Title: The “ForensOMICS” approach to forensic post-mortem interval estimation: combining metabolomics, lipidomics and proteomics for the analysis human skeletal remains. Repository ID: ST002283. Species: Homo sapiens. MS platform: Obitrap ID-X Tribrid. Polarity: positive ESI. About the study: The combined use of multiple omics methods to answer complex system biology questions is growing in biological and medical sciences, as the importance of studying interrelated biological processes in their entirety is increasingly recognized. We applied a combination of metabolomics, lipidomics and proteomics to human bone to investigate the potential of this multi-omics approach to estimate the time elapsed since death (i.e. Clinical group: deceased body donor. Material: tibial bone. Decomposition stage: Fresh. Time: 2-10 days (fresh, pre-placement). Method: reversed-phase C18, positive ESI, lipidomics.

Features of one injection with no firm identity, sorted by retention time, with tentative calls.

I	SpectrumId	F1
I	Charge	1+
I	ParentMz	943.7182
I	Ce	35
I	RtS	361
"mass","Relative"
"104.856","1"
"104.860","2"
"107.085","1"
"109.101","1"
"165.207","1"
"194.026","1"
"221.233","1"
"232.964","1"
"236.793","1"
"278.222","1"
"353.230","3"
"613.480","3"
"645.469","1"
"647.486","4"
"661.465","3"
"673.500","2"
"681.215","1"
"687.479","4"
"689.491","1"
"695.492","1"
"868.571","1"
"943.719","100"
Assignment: Small ions: 109.101 C8H13+, 107.085 C8H11+.

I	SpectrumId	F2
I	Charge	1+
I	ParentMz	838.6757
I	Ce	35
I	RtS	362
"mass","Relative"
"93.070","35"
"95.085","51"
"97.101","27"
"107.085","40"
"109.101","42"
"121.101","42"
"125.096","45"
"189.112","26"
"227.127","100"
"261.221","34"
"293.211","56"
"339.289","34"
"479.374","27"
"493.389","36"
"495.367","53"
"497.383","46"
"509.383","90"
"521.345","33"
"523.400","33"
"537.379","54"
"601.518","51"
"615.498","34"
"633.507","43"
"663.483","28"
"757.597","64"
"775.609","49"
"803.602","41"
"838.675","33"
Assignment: Small ions: 125.096 C8H13O+, 121.101 C9H13+, 109.101 C8H13+, 107.085 C8H11+, 97.101 C7H13+, 95.085 C7H11+, 93.070 C7H9+.

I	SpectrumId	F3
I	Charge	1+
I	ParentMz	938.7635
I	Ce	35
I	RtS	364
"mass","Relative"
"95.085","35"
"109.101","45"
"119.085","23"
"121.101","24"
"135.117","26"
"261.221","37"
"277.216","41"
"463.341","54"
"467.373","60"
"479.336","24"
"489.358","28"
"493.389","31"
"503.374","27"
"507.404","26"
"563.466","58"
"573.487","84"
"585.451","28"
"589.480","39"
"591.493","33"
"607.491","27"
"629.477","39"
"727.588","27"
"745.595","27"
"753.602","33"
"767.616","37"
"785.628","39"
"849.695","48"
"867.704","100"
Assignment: Small ions: 135.117 C10H15+, 121.101 C9H13+, 119.085 C9H11+, 109.101 C8H13+, 95.085 C7H11+.

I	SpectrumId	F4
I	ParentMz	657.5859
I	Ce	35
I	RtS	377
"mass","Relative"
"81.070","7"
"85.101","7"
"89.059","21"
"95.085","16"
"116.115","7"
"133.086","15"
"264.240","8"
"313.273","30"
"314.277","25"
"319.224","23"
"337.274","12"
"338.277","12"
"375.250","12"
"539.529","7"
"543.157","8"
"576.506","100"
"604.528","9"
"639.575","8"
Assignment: Ion formula probably C39H78NO6+. The selected precursor is its M+1 isotope peak.

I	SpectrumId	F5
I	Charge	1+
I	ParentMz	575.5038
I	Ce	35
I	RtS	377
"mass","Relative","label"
"79.054","2","C6H7+"
"81.070","17","C6H9+"
"83.085","5","C6H11+"
"85.101","4","C6H13+"
"91.054","2","C7H7+"
"95.085","16","C7H11+"
"97.101","3","C7H13+"
"105.070","2","C8H9+"
"107.085","3","C8H11+"
"109.101","9","C8H13+"
"119.085","2","C9H11+"
"121.101","2","C9H13+"
"121.991","2",""
"123.116","3","C9H15+"
"130.915","2",""
"137.132","3","C10H17+"
"147.117","3","C11H15+"
"161.132","2","C12H17+"
"187.842","2",""
"245.227","2","C18H29+"
"263.237","3","C18H31O+"
"313.273","10","C19H37O3+"
"319.263","3","C21H35O2+"
"369.353","3",""
"370.355","6",""
"465.247","2",""
"575.503","100","C37H67O4+ (precursor)"
Assignment: Ion C37H67O4+, likely [M+H-H2O]+ of C37H68O5; structure open. Class: Glycerolipids.

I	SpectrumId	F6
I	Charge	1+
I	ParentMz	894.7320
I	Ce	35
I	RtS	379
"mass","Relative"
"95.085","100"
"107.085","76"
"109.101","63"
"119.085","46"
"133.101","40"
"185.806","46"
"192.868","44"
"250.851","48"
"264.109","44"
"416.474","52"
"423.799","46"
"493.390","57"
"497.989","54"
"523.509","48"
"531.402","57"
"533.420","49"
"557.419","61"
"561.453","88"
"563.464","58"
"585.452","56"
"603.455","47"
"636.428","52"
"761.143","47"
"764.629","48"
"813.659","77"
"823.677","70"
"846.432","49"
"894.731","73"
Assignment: Small ions: 133.101 C10H13+, 119.085 C9H11+, 109.101 C8H13+, 107.085 C8H11+, 95.085 C7H11+.

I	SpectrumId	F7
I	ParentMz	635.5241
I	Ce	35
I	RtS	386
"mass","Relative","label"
"81.070","8","C6H9+"
"83.085","3",""
"93.070","4","C7H9+"
"95.085","10","C7H11+"
"97.101","5","C7H13+"
"107.085","4",""
"109.101","6","C8H13+"
"121.101","5","C9H13+"
"123.116","4","C9H15+"
"135.116","7","C10H15+"
"139.004","2",""
"149.132","3",""
"153.127","6","C10H17O+"
"169.158","6","C11H21O+"
"183.137","24","C11H19O2+"
"184.029","2",""
"233.226","2",""
"243.210","2",""
"251.236","18","C17H31O+"
"261.221","3",""
"279.231","12","C18H31O2+"
"297.242","3",""
"339.289","40","C21H39O3+"
"353.268","19","C21H37O4+"
"409.779","3",""
"471.943","2",""
"617.455","3",""
"617.513","100","C39H69O5+ loss of H2O"
Assignment: Ion formula probably C39H71O6+.

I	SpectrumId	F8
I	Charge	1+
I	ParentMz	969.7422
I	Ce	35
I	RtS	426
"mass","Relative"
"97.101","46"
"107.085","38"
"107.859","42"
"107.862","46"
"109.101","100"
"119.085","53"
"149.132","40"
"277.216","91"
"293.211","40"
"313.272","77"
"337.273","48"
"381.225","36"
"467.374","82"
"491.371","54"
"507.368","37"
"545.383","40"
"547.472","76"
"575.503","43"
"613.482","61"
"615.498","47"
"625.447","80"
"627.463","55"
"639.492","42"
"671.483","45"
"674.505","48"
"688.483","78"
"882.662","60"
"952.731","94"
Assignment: Small ions: 149.132 C11H17+, 119.085 C9H11+, 109.101 C8H13+, 107.085 C8H11+, 97.101 C7H13+.

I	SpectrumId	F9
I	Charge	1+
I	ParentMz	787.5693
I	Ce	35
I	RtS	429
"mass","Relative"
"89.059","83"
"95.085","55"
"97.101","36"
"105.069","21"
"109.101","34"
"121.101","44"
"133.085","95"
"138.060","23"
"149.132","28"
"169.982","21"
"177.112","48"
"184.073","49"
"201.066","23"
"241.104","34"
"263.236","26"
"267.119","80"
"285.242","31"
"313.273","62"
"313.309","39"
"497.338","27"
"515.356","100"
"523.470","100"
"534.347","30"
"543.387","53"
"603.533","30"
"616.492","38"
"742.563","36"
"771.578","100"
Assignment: Small ions: 149.132 C11H17+, 133.085 C6H13O3+, 121.101 C9H13+, 109.101 C8H13+, 105.069 C8H9+, 97.101 C7H13+, 95.085 C7H11+, 89.059 C4H9O2+. Commonly read as 133.085 (polyethylene glycol unit), 89.059 (polyethylene glycol unit), though other structures fit.

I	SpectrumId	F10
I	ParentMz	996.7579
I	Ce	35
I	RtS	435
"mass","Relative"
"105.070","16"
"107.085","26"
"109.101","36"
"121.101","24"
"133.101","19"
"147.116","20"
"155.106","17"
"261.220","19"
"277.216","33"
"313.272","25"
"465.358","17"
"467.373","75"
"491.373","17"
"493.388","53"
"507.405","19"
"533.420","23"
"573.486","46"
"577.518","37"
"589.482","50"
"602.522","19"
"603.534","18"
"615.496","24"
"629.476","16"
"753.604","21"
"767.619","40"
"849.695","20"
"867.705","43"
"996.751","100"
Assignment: Small ions: 155.106 C9H15O2+, 147.116 C11H15+, 133.101 C10H13+, 121.101 C9H13+, 109.101 C8H13+, 107.085 C8H11+, 105.070 C8H9+. The spectrum may be mixed.

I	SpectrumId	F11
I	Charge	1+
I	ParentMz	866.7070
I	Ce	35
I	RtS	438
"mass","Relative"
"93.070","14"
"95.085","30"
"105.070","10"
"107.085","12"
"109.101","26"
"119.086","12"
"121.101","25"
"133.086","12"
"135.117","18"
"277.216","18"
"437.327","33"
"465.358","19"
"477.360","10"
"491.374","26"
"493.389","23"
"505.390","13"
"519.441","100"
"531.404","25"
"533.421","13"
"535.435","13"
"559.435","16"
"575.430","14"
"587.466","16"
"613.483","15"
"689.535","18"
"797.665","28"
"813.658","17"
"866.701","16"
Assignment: Small ions: 135.117 C10H15+, 133.086 C6H13O3+, 121.101 C9H13+, 119.086 C9H11+, 109.101 C8H13+, 107.085 C8H11+, 105.070 C8H9+, 95.085 C7H11+, 93.070 C7H9+.

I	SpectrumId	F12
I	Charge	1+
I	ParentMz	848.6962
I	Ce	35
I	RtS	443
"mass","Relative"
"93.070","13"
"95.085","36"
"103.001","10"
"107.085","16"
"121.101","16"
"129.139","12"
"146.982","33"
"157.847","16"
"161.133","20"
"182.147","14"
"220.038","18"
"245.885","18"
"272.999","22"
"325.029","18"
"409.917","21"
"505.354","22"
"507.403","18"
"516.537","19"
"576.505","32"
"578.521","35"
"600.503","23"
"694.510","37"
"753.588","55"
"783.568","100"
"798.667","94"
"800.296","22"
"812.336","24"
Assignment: Small ions: 161.133 C12H17+, 129.139 C7H17N2+, 121.101 C9H13+, 107.085 C8H11+, 95.085 C7H11+, 93.070 C7H9+.

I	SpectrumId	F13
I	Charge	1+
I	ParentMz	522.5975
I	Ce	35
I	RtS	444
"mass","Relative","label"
"173.463","3",""
"270.315","3","C18H40N+"
"298.347","3","C20H44N+"
"522.597","100","C36H76N+ (precursor)"
Assignment: Composition C36H76N+; not identified further. Class: Organonitrogen compounds.

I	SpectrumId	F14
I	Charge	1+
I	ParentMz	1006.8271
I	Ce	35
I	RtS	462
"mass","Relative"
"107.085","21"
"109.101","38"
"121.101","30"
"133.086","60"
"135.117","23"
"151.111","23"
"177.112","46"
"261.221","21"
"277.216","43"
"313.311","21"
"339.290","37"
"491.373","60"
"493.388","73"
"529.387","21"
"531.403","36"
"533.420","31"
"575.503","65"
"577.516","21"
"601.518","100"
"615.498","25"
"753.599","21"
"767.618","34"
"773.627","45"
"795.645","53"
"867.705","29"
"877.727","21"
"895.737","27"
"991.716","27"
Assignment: Small ions: 151.111 C10H15O+, 135.117 C10H15+, 133.086 C6H13O3+, 121.101 C9H13+, 109.101 C8H13+, 107.085 C8H11+. Commonly read as 133.086 (polyethylene glycol unit), though other structures fit.

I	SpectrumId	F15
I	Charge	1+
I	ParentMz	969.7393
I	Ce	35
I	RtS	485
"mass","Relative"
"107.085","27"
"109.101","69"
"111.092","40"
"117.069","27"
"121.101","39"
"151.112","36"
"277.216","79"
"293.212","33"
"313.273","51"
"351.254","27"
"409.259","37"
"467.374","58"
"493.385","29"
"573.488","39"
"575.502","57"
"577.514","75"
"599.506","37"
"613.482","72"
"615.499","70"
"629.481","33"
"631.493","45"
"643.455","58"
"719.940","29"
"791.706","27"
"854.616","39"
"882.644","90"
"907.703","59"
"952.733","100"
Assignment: Small ions: 151.112 C10H15O+, 121.101 C9H13+, 117.069 C9H9+, 111.092 C6H11N2+, 109.101 C8H13+, 107.085 C8H11+.

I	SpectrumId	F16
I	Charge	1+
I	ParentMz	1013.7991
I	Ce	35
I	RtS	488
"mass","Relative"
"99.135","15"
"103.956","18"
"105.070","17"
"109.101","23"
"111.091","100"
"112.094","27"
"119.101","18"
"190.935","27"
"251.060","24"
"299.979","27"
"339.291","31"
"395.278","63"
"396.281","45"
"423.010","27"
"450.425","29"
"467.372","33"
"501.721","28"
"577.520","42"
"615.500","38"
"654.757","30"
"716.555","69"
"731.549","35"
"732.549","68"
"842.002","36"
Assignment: Small ions: 111.091 C6H11N2+, 109.101 C8H13+, 105.070 C8H9+.

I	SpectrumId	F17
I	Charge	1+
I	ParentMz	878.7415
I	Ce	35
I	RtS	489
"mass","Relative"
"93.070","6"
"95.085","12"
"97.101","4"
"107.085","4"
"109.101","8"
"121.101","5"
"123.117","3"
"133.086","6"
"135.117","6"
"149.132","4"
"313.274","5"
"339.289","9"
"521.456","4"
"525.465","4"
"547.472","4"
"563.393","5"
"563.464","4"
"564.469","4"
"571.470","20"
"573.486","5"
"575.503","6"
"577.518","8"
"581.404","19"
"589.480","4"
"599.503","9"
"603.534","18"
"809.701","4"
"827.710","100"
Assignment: Small ions: 135.117 C10H15+, 133.086 C6H13O3+, 109.101 C8H13+, 95.085 C7H11+, 93.070 C7H9+.

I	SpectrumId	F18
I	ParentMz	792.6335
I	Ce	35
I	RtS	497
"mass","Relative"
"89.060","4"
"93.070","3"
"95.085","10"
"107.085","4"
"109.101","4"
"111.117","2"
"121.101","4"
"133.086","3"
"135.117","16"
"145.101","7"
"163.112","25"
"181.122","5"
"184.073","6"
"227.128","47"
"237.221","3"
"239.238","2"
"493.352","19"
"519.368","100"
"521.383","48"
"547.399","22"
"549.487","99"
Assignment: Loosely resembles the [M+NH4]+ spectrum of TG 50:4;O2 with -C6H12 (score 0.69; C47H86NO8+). Small ions: 163.112 C11H15O+, 145.101 C11H13+, 135.117 C10H15+, 95.085 C7H11+.

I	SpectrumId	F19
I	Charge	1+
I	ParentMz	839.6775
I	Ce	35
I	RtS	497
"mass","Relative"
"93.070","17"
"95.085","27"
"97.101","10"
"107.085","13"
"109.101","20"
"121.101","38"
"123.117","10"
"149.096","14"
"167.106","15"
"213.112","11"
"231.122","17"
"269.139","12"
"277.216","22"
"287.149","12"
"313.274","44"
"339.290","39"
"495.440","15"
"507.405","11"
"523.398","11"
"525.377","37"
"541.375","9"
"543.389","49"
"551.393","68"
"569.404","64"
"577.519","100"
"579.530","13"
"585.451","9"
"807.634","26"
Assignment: Small ions: 149.096 C10H13O+, 123.117 C9H15+, 121.101 C9H13+, 109.101 C8H13+, 107.085 C8H11+, 97.101 C7H13+, 95.085 C7H11+, 93.070 C7H9+.
